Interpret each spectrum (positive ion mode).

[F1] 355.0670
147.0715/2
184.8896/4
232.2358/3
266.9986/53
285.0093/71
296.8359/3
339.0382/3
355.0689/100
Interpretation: Reads as siloxane background ion. Eluted at 7 s.

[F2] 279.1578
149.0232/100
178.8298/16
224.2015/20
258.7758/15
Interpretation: Ion C16H23O4+, likely [M+H]+ of C16H22O4; structure open. Class: Benzene and substituted derivatives. Eluted at 10 s.
Candidates for C16H22O4 [M+H]+, with the chance of each: Diisobutyl phthalate, CC(C)COC(=O)c1ccccc1C(=O)OCC(C)C: 27% | Dibutyl phthalate, CCCCOC(=O)c1ccccc1C(=O)OCCCC: 7% | Octyl hydrogen phthalate, CCCCCCCCOC(=O)c1ccccc1C(=O)O: 5% | other: 61%

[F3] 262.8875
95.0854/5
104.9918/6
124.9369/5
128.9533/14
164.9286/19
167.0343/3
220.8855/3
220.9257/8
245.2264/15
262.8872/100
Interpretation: Reads as inorganic or metal-containing ion. A better scan would help confirm this. Eluted at 31 s.

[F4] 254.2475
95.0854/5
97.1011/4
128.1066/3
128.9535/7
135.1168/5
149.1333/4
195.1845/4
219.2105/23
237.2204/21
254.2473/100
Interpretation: Neutral losses: H2O + NH3 to 219.2105. Ion C16H32NO+, likely [M+H]+ of C16H31NO; structure open. Class: Fatty Acyls. Eluted at 34 s.

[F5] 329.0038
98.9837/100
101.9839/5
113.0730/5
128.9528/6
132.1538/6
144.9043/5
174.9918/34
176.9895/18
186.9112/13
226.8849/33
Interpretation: Reads as inorganic or metal-containing ion. Eluted at 39 s.

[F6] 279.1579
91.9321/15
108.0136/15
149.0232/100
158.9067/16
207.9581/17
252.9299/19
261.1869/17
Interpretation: Ion C16H23O4+, likely [M+H]+ of C16H22O4; structure open. Class: Benzene and substituted derivatives. Eluted at 70 s.
Candidates for C16H22O4 [M+H]+, with the chance of each: Octyl hydrogen phthalate, CCCCCCCCOC(=O)c1ccccc1C(=O)O: 15% | Dibutyl phthalate, CCCCOC(=O)c1ccccc1C(=O)OCCCC: 5% | Diisobutyl phthalate, CC(C)COC(=O)c1ccccc1C(=O)OCC(C)C: 5% | other: 75%

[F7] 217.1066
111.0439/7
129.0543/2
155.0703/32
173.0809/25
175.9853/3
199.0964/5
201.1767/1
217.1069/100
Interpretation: Neutral losses: H2O to 199.0964. Tentatively Lactone G (AA-DEG), O=C1CCCCC(=O)OCCOCCO1 (C10H16O5, [M+H]+). A better scan would help confirm this. Eluted at 89 s.
Candidates, with the chance of each: Lactone G (AA-DEG), O=C1CCCCC(=O)OCCOCCO1 as [M+H]+: 58% | bis(2-hydroxyethyl) hexanedioate, O=C(CCCCC(=O)OCCO)OCCO as [M+H-H2O]+: 5% | other: 37%

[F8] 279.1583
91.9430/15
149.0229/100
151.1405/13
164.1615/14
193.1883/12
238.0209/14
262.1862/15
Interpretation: Ion C16H23O4+, likely [M+H]+ of C16H22O4; structure open. Class: Benzene and substituted derivatives. Eluted at 131 s.
Candidates for C16H22O4 [M+H]+, with the chance of each: Octyl hydrogen phthalate, CCCCCCCCOC(=O)c1ccccc1C(=O)O: 13% | other: 87%

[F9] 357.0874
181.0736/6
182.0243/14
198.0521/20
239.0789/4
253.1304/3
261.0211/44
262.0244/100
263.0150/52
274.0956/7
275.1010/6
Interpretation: The ion is C16H18N2NaO4S+. Eluted at 162 s.

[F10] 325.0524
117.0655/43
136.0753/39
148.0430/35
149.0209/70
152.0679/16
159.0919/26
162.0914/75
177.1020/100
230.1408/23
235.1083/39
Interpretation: Neutral losses: C6H8O6 to 149.0209. By mass alone: 117.0655 C4H9N2O2+. Eluted at 164 s.

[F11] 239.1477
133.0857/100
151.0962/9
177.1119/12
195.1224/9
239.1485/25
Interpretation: Tentatively pentaethylene glycol, OCCOCCOCCOCCOCCO (C10H22O6, [M+H]+). Class: Organooxygen compounds. Eluted at 178 s.
Candidates for C10H22O6 [M+H]+, with the chance of each: pentaethylene glycol, OCCOCCOCCOCCOCCO: 68% | other: 32%

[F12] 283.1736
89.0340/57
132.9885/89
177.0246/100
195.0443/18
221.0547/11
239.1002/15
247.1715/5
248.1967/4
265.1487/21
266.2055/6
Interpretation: The ion is C12H27O7+. A better scan would help confirm this. Much of the strong signal is not assigned to this ion. Eluted at 189 s.

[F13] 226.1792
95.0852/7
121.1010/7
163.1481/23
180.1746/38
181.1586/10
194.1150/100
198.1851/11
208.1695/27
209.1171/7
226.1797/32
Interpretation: Neutral losses: H2O to 208.1695, CO to 198.1851, CH3NO to 181.1586, CH2O2 to 180.1746. Ion formula probably C13H24NO2+. Eluted at 192 s.

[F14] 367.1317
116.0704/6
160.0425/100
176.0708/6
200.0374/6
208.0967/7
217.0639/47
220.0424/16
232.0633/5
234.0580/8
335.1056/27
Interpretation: Likely COC(=O)C(NC(=O)Cc1ccccc1)C1NC(C(=O)O)C(C)(C)S1 (C17H22N2O5S, [M+H]+). Class: Carboxylic acids and derivatives. Eluted at 208 s.
Candidates for C17H22N2O5S [M+H]+, with the chance of each: COC(=O)C(NC(=O)Cc1ccccc1)C1NC(C(=O)O)C(C)(C)S1: 72% | other: 28%

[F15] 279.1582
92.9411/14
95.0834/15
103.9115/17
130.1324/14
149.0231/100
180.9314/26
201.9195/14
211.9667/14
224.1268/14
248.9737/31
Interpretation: Ion C16H23O4+, likely [M+H]+ of C16H22O4; structure open. Eluted at 217 s.

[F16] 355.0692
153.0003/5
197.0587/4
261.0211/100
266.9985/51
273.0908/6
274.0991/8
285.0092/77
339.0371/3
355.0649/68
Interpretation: Reads as siloxane background ion. Eluted at 219 s.

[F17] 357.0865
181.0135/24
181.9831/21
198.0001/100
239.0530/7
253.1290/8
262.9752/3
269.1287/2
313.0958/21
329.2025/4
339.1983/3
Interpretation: [M+Na]+ of C16H18N2O4S; probably Penicillin G, CC1(C)SC2C(NC(=O)Cc3ccccc3)C(=O)N2C1C(=O)O or a near isomer. A better scan would help confirm this. Eluted at 226 s.
Candidates for C16H18N2O4S [M+Na]+, with the chance of each: Penicillin G, CC1(C)SC2C(NC(=O)Cc3ccccc3)C(=O)N2C1C(=O)O: 83% | other: 17%

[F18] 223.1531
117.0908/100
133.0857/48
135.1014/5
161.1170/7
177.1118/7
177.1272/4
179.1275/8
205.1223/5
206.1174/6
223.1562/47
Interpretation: Tentatively 3,6,9,12-Tetraoxatetradecan-1-ol, CCOCCOCCOCCOCCO (C10H22O5, [M+H]+). Class: Organooxygen compounds. Eluted at 233 s.
Candidates for C10H22O5 [M+H]+, with the chance of each: 3,6,9,12-Tetraoxatetradecan-1-ol, CCOCCOCCOCCOCCO: 68% | other: 32%

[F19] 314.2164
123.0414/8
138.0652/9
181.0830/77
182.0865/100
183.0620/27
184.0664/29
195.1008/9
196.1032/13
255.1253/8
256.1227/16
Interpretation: Ion formula probably C13H32NO7+. A better scan would help confirm this. Eluted at 237 s.

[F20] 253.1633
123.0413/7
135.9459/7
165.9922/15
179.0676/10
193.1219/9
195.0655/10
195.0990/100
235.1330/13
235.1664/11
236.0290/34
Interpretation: The ion is C11H25O6+. A better scan would help confirm this. Eluted at 238 s.

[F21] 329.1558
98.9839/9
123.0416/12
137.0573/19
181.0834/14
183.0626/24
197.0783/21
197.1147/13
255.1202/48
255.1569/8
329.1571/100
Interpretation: Neutral losses: C2H2O3 to 255.1569, C5H8O4 to 197.1147. Eluted at 240 s.

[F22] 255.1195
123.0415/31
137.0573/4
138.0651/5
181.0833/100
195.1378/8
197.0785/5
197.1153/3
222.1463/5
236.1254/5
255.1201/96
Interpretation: Ion formula probably C11H20NaO5+. Eluted at 242 s.

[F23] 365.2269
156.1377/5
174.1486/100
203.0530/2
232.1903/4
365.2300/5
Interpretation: By mass alone: 174.1486 C9H20NO2+. Formula candidates: C16H33N2O7+ (61% of fragment height). Eluted at 243 s.

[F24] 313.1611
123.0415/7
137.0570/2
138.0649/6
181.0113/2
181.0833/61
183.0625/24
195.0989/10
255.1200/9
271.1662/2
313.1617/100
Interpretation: Ion C14H26NaO6+, likely [M+Na]+ of C14H26O6; structure open. Eluted at 244 s.

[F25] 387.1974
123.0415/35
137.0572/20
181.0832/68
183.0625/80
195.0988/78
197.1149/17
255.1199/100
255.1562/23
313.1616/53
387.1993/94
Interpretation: Neutral losses: C5H8O4 to 255.1562. Ion C17H32NaO8+, likely [M+Na]+ of C17H32O8; structure open. Eluted at 246 s.

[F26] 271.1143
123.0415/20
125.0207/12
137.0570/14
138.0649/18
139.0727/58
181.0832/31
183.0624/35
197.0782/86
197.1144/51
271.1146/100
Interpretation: Neutral losses: C2H2O3 to 197.1144, C5H8O4 to 139.0727. Eluted at 251 s.

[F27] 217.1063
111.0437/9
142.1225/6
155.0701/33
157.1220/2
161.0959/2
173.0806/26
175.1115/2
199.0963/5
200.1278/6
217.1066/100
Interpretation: Neutral losses: H2O to 199.0963. Ion formula probably C10H17O5+. This spectrum alone may not be enough to confirm it. Eluted at 276 s.
Candidates, with the chance of each: bis(2-hydroxyethyl) hexanedioate, O=C(CCCCC(=O)OCCO)OCCO as [M+H-H2O]+: 7% | Lactone G (AA-DEG), O=C1CCCCC(=O)OCCOCCO1 as [M+H]+: 7% | 6-[2-(2-hydroxyethoxy)ethoxy]-6-oxohexanoic acid, O=C(O)CCCCC(=O)OCCOCCO as [M+H-H2O]+: 5% | other: 81%

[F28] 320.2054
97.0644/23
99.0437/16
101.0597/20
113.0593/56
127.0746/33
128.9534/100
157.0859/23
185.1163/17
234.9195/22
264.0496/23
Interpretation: By mass alone: 157.0859 C8H13O3+, 101.0597 C5H9O2+, 99.0437 C5H7O2+, 97.0644 C6H9O+. Eluted at 279 s.

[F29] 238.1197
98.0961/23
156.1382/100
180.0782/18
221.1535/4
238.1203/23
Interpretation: By mass alone: 156.1382 C9H18NO+, 98.0961 C6H12N+. Eluted at 282 s.

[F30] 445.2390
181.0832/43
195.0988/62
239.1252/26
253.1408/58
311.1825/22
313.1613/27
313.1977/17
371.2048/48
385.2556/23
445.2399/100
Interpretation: Neutral losses: C5H8O4 to 313.1977. Ion formula probably C20H38NaO9+. Eluted at 283 s.

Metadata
Species: Homo sapiens
MS platform: LTQ Orbitrap Velos
Method: lipidomics, positive mode
Treatment: mock infection
Material: Calu-3 2B4 cells
Time: 3 hours
Dataset: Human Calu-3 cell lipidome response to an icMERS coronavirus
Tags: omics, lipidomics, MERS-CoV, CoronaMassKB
